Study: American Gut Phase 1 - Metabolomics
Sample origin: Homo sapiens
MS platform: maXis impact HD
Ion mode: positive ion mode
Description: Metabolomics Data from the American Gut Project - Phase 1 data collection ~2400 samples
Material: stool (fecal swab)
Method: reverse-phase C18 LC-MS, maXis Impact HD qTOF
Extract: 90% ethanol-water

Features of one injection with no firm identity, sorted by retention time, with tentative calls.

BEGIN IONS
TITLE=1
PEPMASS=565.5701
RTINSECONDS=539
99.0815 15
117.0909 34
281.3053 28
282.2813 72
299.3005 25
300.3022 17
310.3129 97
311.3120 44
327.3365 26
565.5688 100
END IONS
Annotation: Tentative composition C36H73N2O2+. This scan alone may not settle the call.

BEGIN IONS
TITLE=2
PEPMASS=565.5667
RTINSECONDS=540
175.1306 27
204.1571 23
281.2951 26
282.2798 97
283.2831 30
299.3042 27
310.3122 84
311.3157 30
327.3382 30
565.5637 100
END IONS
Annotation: Tentative composition C36H73N2O2+.

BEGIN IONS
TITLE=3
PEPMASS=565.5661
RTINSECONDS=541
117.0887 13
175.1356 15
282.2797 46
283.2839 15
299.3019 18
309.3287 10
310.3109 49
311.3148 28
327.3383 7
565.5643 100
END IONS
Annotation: Tentative composition C36H73N2O2+.
Peak formulas, by exact mass: 175.1356 C12H17N+•; 282.2797 C18H36NO+; 310.3109 C20H40NO+; 327.3383 C20H43N2O+; 565.5643 precursor
Candidates for C36H72N2O2 [M+H]+, with the chance of each: N-[2-(hexadecanoylamino)ethyl]octadecanamide, CCCCCCCCCCCCCCCCCC(=O)NCCNC(=O)CCCCCCCCCCCCCCC: 0.29; N-[4-(hexadecanoylamino)butyl]hexadecanamide, CCCCCCCCCCCCCCCC(=O)NCCCCNC(=O)CCCCCCCCCCCCCCC: 0.12; not listed: 0.59

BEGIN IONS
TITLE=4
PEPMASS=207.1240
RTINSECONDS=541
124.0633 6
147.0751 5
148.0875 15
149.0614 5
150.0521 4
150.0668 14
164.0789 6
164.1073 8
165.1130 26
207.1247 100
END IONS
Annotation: Likely formula C10H14N4O ([M+H]+, ion C10H15N4O+).
Peak formulas, by exact mass: 124.0633 C6H8N2O+•; 148.0875 C8H10N3+ loss of C2H5NO; 150.0668 C7H8N3O+ loss of C3H7N; 165.1130 C8H13N4+ loss of C2H2O; 207.1247 precursor

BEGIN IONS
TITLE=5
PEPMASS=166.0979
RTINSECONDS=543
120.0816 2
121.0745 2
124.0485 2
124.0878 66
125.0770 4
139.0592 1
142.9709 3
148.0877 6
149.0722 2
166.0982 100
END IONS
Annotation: Tentative composition C8H12N3O+. This scan alone may not settle the call.

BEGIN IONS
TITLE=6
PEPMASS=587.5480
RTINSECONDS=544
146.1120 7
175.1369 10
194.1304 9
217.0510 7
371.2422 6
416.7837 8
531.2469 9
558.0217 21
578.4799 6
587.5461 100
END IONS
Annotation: Tentative composition C36H72N2NaO2+. This ion alone may not settle the call.

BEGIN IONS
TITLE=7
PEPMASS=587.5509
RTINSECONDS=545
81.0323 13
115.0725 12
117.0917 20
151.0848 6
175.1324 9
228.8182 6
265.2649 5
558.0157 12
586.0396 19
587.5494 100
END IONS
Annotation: Tentative composition C36H72N2NaO2+. This ion alone may not settle the call.

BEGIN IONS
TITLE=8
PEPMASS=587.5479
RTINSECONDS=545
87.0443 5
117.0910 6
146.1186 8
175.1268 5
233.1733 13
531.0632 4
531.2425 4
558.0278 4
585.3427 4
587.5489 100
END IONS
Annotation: Tentative composition C36H72N2NaO2+. This ion alone may not settle the call.

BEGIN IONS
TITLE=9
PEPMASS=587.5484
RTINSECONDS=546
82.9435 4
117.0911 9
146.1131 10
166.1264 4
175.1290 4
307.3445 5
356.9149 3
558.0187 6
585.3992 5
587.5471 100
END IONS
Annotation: The ion is C36H72N2NaO2+. This ion alone may not settle the call.

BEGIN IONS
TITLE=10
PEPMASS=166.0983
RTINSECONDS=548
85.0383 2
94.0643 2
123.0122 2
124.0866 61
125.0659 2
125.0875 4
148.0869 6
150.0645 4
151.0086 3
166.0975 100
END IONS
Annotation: Likely formula C8H11N3O ([M+H]+, ion C8H12N3O+). This scan alone may not settle the call.
Peak formulas, by exact mass: 124.0866 C6H10N3+ loss of C2H2O; 148.0869 C8H10N3+ loss of H2O; 166.0975 precursor

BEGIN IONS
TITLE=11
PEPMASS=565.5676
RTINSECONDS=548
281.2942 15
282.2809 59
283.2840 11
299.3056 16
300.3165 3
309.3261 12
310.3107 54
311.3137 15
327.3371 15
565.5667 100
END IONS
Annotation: The ion is C36H73N2O2+. This scan alone may not settle the call.
Peak formulas, by exact mass: 281.2942 C18H37N2+; 299.3056 C18H39N2O+; 309.3261 C20H41N2+; 310.3107 C20H40NO+; 327.3371 C20H43N2O+; 565.5667 precursor

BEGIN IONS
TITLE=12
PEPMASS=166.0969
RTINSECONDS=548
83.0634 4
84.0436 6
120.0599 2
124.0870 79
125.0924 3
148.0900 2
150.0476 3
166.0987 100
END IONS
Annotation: Precursor loses C2H2O to 124.0870. Formula candidates: C8H12N3O+ (score 0.74, explains 54%). If right, neutral C8H11N3O, [M+H]+. Under C8H12N3O+: peaks explained: 124.0870 C6H10N3+, 84.0436 C4H6NO+.

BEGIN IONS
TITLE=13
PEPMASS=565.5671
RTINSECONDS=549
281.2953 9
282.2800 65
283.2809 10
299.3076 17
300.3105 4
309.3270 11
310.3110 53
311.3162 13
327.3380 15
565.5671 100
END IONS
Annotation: [M+H]+ of C36H72N2O2; probably N-[2-(hexadecanoylamino)ethyl]octadecanamide, CCCCCCCCCCCCCCCCCC(=O)NCCNC(=O)CCCCCCCCCCCCCCC or a near isomer. Likely class: Fatty Acyls.
Peak formulas, by exact mass: 281.2953 C18H37N2+; 282.2800 C18H36NO+; 309.3270 C20H41N2+; 310.3110 C20H40NO+; 327.3380 C20H43N2O+; 565.5671 precursor
Candidates for C36H72N2O2 [M+H]+, with the chance of each: N-[2-(hexadecanoylamino)ethyl]octadecanamide, CCCCCCCCCCCCCCCCCC(=O)NCCNC(=O)CCCCCCCCCCCCCCC: 0.73; not listed: 0.27

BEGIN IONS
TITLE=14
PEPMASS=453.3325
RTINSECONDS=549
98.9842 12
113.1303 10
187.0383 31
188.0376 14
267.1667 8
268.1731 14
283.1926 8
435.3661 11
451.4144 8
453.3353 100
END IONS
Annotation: Tentative composition C23H50O6P+. This scan alone may not settle the call.

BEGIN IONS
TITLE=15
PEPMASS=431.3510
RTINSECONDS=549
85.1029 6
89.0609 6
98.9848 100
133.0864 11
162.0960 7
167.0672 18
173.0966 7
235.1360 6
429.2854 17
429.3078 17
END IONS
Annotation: Tentative composition C28H47O3+. This scan alone may not settle the call. Some main peaks are unassigned, so the spectrum may be mixed.

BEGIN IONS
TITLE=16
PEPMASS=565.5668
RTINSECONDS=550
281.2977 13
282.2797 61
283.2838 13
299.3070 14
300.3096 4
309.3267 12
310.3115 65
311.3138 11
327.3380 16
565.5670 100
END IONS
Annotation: [M+H]+ of C36H72N2O2; probably N-[2-(hexadecanoylamino)ethyl]octadecanamide, CCCCCCCCCCCCCCCCCC(=O)NCCNC(=O)CCCCCCCCCCCCCCC or a near isomer. Likely class: Fatty Acyls.
Peak formulas, by exact mass: 282.2797 C18H36NO+; 309.3267 C20H41N2+; 310.3115 C20H40NO+; 327.3380 C20H43N2O+; 565.5670 precursor
Candidates for C36H72N2O2 [M+H]+, with the chance of each: N-[2-(hexadecanoylamino)ethyl]octadecanamide, CCCCCCCCCCCCCCCCCC(=O)NCCNC(=O)CCCCCCCCCCCCCCC: 0.73; not listed: 0.27

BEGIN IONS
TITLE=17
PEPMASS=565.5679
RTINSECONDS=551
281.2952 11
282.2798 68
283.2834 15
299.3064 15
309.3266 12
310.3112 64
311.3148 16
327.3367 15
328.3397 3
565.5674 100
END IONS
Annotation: [M+H]+ of C36H72N2O2; probably N-[2-(hexadecanoylamino)ethyl]octadecanamide, CCCCCCCCCCCCCCCCCC(=O)NCCNC(=O)CCCCCCCCCCCCCCC or a near isomer.
Peak formulas, by exact mass: 281.2952 C18H37N2+; 282.2798 C18H36NO+; 299.3064 C18H39N2O+; 309.3266 C20H41N2+; 310.3112 C20H40NO+; 327.3367 C20H43N2O+; 565.5674 precursor
Candidates for C36H72N2O2 [M+H]+, with the chance of each: N-[2-(hexadecanoylamino)ethyl]octadecanamide, CCCCCCCCCCCCCCCCCC(=O)NCCNC(=O)CCCCCCCCCCCCCCC: 0.73; not listed: 0.27

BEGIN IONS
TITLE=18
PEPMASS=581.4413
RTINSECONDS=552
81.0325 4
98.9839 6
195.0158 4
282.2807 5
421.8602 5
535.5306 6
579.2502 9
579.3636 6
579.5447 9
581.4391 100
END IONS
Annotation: Tentative composition C32H62NaO7+. This ion alone may not settle the call.

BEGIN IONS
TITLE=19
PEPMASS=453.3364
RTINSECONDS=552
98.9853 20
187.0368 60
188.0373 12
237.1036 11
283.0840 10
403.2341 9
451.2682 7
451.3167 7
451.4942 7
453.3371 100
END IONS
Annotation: Tentative composition C30H45O3+. This scan alone may not settle the call. Some main peaks are unassigned, so the spectrum may be mixed.

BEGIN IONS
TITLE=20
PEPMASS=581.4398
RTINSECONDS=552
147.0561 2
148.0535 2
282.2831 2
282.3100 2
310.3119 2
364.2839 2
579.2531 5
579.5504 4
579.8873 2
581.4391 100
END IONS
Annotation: Tentative composition C32H62NaO7+. This ion alone may not settle the call.

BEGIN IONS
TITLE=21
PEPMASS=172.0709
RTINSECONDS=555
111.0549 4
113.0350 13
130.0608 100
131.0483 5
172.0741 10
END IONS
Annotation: Likely formula C6H9N3O3 ([M+H]+, ion C6H10N3O3+). This scan alone may not settle the call.
Peak formulas, by exact mass: 111.0549 C5H7N2O+ loss of CH3NO2; 113.0350 C4H5N2O2+ loss of C2H5NO; 130.0608 C4H8N3O2+ loss of C2H2O

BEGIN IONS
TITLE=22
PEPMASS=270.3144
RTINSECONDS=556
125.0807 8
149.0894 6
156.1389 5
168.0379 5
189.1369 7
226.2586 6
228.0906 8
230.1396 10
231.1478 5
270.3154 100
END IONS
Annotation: Tentative composition C18H40N+. This scan alone may not settle the call.

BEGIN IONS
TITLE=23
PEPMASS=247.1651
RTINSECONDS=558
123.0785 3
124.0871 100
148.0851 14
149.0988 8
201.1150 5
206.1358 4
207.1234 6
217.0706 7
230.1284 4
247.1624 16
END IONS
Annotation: Tentative composition C12H19N6+. This scan alone may not settle the call.
Peak formulas, by exact mass: 124.0871 C6H10N3+

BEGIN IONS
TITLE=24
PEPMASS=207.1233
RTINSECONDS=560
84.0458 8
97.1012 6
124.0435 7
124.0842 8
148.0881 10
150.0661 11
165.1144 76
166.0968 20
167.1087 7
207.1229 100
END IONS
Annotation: Likely formula C10H14N4O ([M+H]+, ion C10H15N4O+).

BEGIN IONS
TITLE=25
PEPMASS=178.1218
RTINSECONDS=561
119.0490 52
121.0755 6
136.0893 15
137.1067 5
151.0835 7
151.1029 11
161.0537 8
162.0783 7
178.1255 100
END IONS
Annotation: Precursor loses C3H9N to 119.0490. By mass alone: 137.1067 C8H13N2+, 121.0755 C7H9N2+.

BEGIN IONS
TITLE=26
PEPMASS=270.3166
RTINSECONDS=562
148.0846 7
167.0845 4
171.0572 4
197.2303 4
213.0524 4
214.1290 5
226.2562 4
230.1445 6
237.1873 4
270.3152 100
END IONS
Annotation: Tentative composition C18H40N+. This scan alone may not settle the call.

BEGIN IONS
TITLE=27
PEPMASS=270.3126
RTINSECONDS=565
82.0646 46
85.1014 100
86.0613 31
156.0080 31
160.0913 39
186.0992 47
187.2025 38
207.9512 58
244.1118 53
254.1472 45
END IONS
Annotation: Not annotated.

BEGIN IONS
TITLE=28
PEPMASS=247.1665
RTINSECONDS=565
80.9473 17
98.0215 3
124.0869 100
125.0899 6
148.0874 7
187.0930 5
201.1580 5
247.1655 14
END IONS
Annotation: Tentative composition C12H19N6+. This scan alone may not settle the call.
Peak formulas, by exact mass: 124.0869 C6H10N3+; 148.0874 C8H10N3+ loss of C4H9N3; 247.1655 precursor

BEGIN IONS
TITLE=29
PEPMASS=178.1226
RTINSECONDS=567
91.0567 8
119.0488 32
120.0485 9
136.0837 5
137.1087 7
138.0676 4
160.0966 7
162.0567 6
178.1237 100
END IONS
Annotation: Tentative composition C11H16NO+. This scan alone may not settle the call.

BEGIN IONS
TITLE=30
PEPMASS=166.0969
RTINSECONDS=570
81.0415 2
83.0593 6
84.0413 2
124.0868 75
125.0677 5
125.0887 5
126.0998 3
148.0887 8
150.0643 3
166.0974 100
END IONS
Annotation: Likely formula C8H11N3O ([M+H]+, ion C8H12N3O+). This scan alone may not settle the call.
Peak formulas, by exact mass: 83.0593 C4H7N2+ loss of C4H5NO; 124.0868 C6H10N3+ loss of C2H2O; 166.0974 precursor

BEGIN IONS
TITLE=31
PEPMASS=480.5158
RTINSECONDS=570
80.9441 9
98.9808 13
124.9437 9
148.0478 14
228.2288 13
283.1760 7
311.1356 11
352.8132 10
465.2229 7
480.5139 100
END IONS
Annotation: Tentative composition C32H66NO+. This scan alone may not settle the call.

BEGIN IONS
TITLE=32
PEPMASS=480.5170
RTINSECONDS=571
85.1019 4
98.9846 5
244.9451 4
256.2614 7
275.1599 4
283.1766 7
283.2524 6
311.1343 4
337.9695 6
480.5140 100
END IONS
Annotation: Tentative composition C32H66NO+. This scan alone may not settle the call.

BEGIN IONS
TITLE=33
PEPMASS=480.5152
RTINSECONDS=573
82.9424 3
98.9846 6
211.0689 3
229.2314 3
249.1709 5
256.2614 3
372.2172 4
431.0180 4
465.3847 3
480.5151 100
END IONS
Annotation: Tentative composition C32H66NO+. This scan alone may not settle the call.

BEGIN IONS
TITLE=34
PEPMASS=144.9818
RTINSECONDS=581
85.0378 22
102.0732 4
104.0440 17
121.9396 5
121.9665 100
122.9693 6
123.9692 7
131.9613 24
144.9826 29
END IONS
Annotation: Reads as inorganic or metal-containing ion.
